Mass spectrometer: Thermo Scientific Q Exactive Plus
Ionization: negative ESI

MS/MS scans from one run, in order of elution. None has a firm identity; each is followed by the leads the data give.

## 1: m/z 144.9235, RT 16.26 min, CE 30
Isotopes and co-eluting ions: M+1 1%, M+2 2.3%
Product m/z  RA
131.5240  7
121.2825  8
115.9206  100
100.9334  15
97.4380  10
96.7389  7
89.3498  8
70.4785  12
Likely inorganic or metal-containing ion.

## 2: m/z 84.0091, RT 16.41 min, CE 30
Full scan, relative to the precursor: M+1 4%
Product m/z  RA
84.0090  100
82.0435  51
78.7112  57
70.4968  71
Tentative composition C3H2NO2-. A better scan would help confirm this. Much of the strong signal is not assigned to this ion.

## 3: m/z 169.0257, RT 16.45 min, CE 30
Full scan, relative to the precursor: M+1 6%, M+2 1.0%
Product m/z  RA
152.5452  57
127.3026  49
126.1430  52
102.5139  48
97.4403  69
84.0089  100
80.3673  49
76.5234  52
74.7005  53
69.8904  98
Composition C6H5N2O4-; not identified further. Much of the strong signal is not assigned to this ion.

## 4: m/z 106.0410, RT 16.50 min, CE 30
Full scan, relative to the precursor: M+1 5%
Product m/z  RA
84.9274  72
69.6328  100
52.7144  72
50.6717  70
Tentative composition C5H4N3-. A better scan would help confirm this. Much of the strong signal is not assigned to this ion.

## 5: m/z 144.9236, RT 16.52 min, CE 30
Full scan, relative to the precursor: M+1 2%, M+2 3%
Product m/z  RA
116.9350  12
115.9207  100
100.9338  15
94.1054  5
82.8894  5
Likely inorganic or metal-containing ion.

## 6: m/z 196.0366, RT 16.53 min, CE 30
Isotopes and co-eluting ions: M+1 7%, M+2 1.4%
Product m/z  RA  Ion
169.0005  16
89.0128  19
84.0092  100  C3H2NO2- (C4H4N2O2 lost)
77.9618  18
Likely formula C7H7N3O4 ([M-H]-, ion C7H6N3O4-).
Chance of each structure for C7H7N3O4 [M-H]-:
  4-amino-2,6-dinitrotoluene, Cc1c([N+](=O)[O-])cc(N)cc1[N+](=O)[O-] (0.28)
  nihydrazone, CC(=O)NN=Cc1ccc([N+](=O)[O-])o1 (0.04)
  something else (0.68)

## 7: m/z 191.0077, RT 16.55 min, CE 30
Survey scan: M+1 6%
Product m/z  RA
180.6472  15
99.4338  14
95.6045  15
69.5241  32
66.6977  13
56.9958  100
Tentative composition C6H4N2NaO4-. Another ion of the same compound would help confirm this.

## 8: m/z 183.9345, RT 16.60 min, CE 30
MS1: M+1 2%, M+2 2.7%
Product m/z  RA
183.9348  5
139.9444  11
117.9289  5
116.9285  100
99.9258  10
Likely inorganic or metal-containing ion.

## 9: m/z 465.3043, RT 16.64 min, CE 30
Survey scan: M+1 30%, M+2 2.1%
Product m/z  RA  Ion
465.3048  100  C27H45O4S- (precursor)
96.9600  82  HO4S-
67.9991  7
[M-H]- of C27H46O4S; probably cholesterol sulfate, CC(C)CCCC(C)C1CCC2C3CC=C4CC(OS(=O)(=O)O)CCC4(C)C3CCC12C or a near isomer. Likely class: Steroids and steroid derivatives.
Chance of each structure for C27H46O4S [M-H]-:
  cholesterol sulfate, CC(C)CCCC(C)C1CCC2C3CC=C4CC(OS(=O)(=O)O)CCC4(C)C3CCC12C (0.33)
  CC(CCC(C)(C)C)C1CCC2C3CC=C4CC(OS(=O)(=O)O)CCC4(C)C3CCC12C (0.06)
  CC(C)CCCC(C)C1CC2C3CC=C4CC(OS(=O)(=O)O)CCC4(C)C3CCC2(C)C1 (0.03)
  CCC(C)CCC(C)C1CCC2C3CC=C4CC(OS(=O)(=O)O)CCC4(C)C3CCC12C (in silico) (0.03)
  something else (0.55)

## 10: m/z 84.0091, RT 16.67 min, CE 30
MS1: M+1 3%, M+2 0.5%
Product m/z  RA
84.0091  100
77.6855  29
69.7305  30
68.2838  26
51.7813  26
Composition C3H2NO2-; not identified further. Possibly formed in the source. Much of the strong signal is not assigned to this ion.

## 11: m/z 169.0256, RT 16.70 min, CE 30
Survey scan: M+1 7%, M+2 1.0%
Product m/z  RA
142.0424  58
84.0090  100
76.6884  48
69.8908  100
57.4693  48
Composition C6H5N2O4-; not identified further. Much of the strong signal is not assigned to this ion.

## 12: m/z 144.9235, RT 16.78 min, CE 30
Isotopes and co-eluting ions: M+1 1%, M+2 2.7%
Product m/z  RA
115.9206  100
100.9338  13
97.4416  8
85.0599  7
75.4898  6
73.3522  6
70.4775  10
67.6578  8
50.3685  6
Likely inorganic or metal-containing ion. A better scan would help confirm this.

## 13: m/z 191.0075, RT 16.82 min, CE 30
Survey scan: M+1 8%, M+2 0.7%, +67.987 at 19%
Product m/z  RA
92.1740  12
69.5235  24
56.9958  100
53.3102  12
Tentative composition C6H4N2NaO4-. Another ion of the same compound would help confirm this.

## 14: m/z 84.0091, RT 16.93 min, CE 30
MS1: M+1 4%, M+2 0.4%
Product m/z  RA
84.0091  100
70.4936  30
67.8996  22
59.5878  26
Tentative composition C3H2NO2-. A better scan would help confirm this.

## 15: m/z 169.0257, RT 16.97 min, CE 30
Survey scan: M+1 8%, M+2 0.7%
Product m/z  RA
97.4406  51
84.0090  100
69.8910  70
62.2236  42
Composition C6H5N2O4-; not identified further. Much of the strong signal is not assigned to this ion.
